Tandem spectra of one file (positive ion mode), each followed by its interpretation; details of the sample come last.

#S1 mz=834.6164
57.071,2% / 73.065,2% / 79.917,1% / 83.931,1% / 87.044,17% (C4H7O2+) / 89.060,100% (C4H9O2+) / 90.063,4% / 91.891,1% / 107.071,1% / 113.060,1% / 117.091,1% / 131.071,5% (C6H11O3+) / 133.086,60% (C6H13O3+) / 134.090,3% / 162.917,1% / 175.097,3% / 177.113,12% (C8H17O4+) / 178.911,1% / 185.968,1% / 219.123,1% / 398.814,1% / 498.583,1% / 646.896,1% / 775.577,2% / 820.926,2%
Interpretation: Tentatively CCCCCCCCCCCCCOCCOCCOCCOCCOCCOCCOCCOCCOCCOCCOCCOCCOCCOCCO or a related isomer (C41H84O15, [M+NH4]+). Class: Organooxygen compounds. Retention time: 366 s.
Structure candidates for C41H84O15 [M+NH4]+, most likely first: CCCCCCCCCCCCCOCCOCCOCCOCCOCCOCCOCCOCCOCCOCCOCCOCCOCCOCCO 0.37 | CC(C)CCCCCCCCCCOCCOCCOCCOCCOCCOCCOCCOCCOCCOCCOCCOCCOCCOCCO 0.05 | not listed 0.58

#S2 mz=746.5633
73.065,2% / 87.044,11% (C4H7O2+) / 89.060,100% (C4H9O2+) / 90.063,4% / 117.091,2% / 131.071,3% / 133.086,57% (C6H13O3+) / 134.090,3% / 175.097,2% / 177.113,12% (C8H17O4+) / 221.139,2%
Interpretation: C37H80NO13+; most likely C37H76O13 as [M+NH4]+. No structure assigned. Class: Organooxygen compounds. Retention time: 368 s.
Structure candidates for C37H76O13 [M+NH4]+, most likely first: CCCCCCCCCCCCCOCCOCCOCCOCCOCCOCCOCCOCCOCCOCCOCCOCCO 0.46 | CC(C)CCCCCCCCCCOCCOCCOCCOCCOCCOCCOCCOCCOCCOCCOCCOCCO 0.04 | not listed 0.50

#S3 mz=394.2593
57.070,60% (C4H9+) / 59.050,13% (C3H7O+) / 69.070,6% (C5H9+) / 71.086,45% (C5H11+) / 83.086,6% (C6H11+) / 85.065,27% (C5H9O+) / 85.101,21% (C6H13+) / 87.044,17% (C4H7O2+) / 89.060,67% / 97.101,5% (C7H13+) / 103.039,13% (C4H7O3+) / 103.076,8% (C5H11O2+) / 107.071,6% (C4H11O3+) / 109.102,5% (C8H13+) / 113.096,100% (C7H13O+) / 114.100,10% / 121.101,5% / 133.086,30% / 147.102,5% (C7H15O3+) / 149.024,58% (C8H5O3+) / 151.097,5% (C6H15O4+) / 163.097,16% (C7H15O4+) / 177.113,5% / 195.123,29% (C8H19O5+ (loss of C14H17N)) / 196.127,5% / 209.103,7% / 371.189,4% / 377.326,13%
Interpretation: C22H36NO5+; most likely C22H32O5 as [M+NH4]+. No structure assigned. Retention time: 366 s.

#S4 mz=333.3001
57.070,100% (C4H9+) / 58.074,4% / 69.070,7% (C5H9+) / 71.086,83% (C5H11+) / 72.089,5% / 73.065,14% (C4H9O+) / 81.070,8% (C6H9+) / 83.086,7% (C6H11+) / 85.101,48% (C6H13+) / 87.044,6% (C4H7O2+) / 89.060,64% / 90.063,4% / 95.086,10% (C7H11+) / 97.101,5% (C7H13+) / 99.117,3% / 107.071,4% / 107.086,4% (C8H11+) / 109.101,8% (C8H13+) / 119.086,6% (C9H11+) / 123.081,6% (C8H11O+) / 123.117,6% / 131.071,6% (C6H11O3+) / 133.086,18% / 133.102,3% / 151.097,37% (C6H15O4+ (loss of C13H26)) / 159.117,4% / 185.154,22% / 315.232,4%
Interpretation: Tentatively 2-[2-(2-tridecoxyethoxy)ethoxy]ethanol, CCCCCCCCCCCCCOCCOCCOCCO or a related isomer (C19H40O4, [M+H]+). Class: Organooxygen compounds. Retention time: 364 s.
Structure candidates for C19H40O4 [M+H]+, most likely first: 2-[2-(2-tridecoxyethoxy)ethoxy]ethanol, CCCCCCCCCCCCCOCCOCCOCCO 0.61 | 2-[2-[2-(11-methyldodecoxy)ethoxy]ethoxy]ethanol, CC(C)CCCCCCCCCCOCCOCCOCCO 0.04 | not listed 0.35

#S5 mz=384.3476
57.070,36% (C4H9+) / 62.982,34% / 69.070,37% (C5H9+) / 71.086,30% (C5H11+) / 81.070,45% (C6H9+) / 83.086,25% (C6H11+) / 85.101,36% (C6H13+) / 89.060,24% / 93.070,20% (C7H9+) / 95.086,65% (C7H11+) / 97.101,31% (C7H13+) / 109.101,73% (C8H13+) / 121.065,48% (C8H9O+) / 121.101,36% / 123.117,51% / 135.117,23% (C10H15+) / 137.133,18% (C10H17+) / 149.133,36% (C11H17+) / 151.148,30% (C11H19+) / 165.091,38% (C10H13O2+) / 227.128,50% / 317.206,100% / 318.210,19% / 321.279,56% (C21H37O2+ (loss of C2H9NO)) / 339.289,24% (C21H39O3+ (loss of C2H7N)) / 349.274,22% / 351.290,23% / 369.124,39%
Interpretation: Tentative composition C23H46NO3+. The call may need more than this one scan. Retention time: 365 s.

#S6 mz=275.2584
55.055,4% / 57.070,40% (C4H9+) / 59.050,56% (C3H7O+) / 69.070,4% / 71.086,40% (C5H11+) / 81.070,7% (C6H9+ (loss of C10H26O3)) / 85.101,33% (C6H13+ (loss of C10H22O3)) / 89.060,100% / 90.063,3% / 90.977,3% / 95.086,8% (C7H11+ (loss of C9H24O3)) / 97.101,3% / 99.044,4% / 99.081,3% / 107.070,93% (C4H11O3+ (loss of C12H24)) / 109.102,5% (C8H13+ (loss of C8H22O3)) / 113.060,3% / 117.091,6% (C6H13O2+ (loss of C10H22O)) / 121.101,8% / 123.081,6% / 123.117,4% / 133.102,5% / 135.117,6% (C10H15+ (loss of C6H20O3)) / 157.050,9% / 179.179,4% / 201.164,4% / 217.195,3% / 257.227,6%
Interpretation: [M+H]+ of C16H34O3; probably 2-(2-dodecoxyethoxy)ethanol, CCCCCCCCCCCCOCCOCCO or a near isomer. Class: Organooxygen compounds. Retention time: 363 s.
Structure candidates for C16H34O3 [M+H]+, most likely first: 2-(2-dodecoxyethoxy)ethanol, CCCCCCCCCCCCOCCOCCO 0.74 | not listed 0.26

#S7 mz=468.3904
57.070,4% (C4H9+) / 69.070,2% / 71.086,6% (C5H11+) / 73.065,2% / 81.070,1% / 83.086,1% / 85.101,2% / 87.044,3% / 89.060,100% / 90.063,4% / 93.070,1% / 95.086,2% / 107.086,2% / 109.102,3% / 117.091,1% / 123.081,2% / 123.117,1% / 133.086,51% / 134.090,4% / 149.024,4% / 177.113,14% / 178.116,1% / 195.123,4% (C8H19O5+) / 221.138,2% / 239.149,3% / 283.176,37% (C12H27O7+ (loss of C12H27N)) / 284.179,6% / 343.223,2%
Interpretation: C24H54NO7+; most likely C24H50O7 as [M+NH4]+. No structure assigned. Class: Organooxygen compounds. Retention time: 369 s.
Structure candidates for C24H50O7 [M+NH4]+, most likely first: Hexaethylene glycol monododecyl ether, CCCCCCCCCCCCOCCOCCOCCOCCOCCOCCO 0.38 | CCCCCCCCCCC(C)OCCOCCOCCOCCOCCOCCO (in silico) 0.05 | not listed 0.57

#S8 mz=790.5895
73.065,2% / 87.044,13% (C4H7O2+) / 89.060,100% (C4H9O2+) / 90.063,4% / 117.091,2% / 131.071,3% / 133.086,56% (C6H13O3+) / 134.090,4% / 175.097,1% / 177.113,11% (C8H17O4+) / 221.139,2%
Interpretation: Tentative composition C39H84NO14+. Retention time: 367 s.
Structure candidates for C39H80O14 [M+NH4]+, most likely first: CCCCCCCCCCCCCOCCOCCOCCOCCOCCOCCOCCOCCOCCOCCOCCOCCOCCO 0.47 | not listed 0.53

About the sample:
Instrument: Q Exactive
Run type: blank
Title: U19 T1000 Serum Untargeted Metabolomics
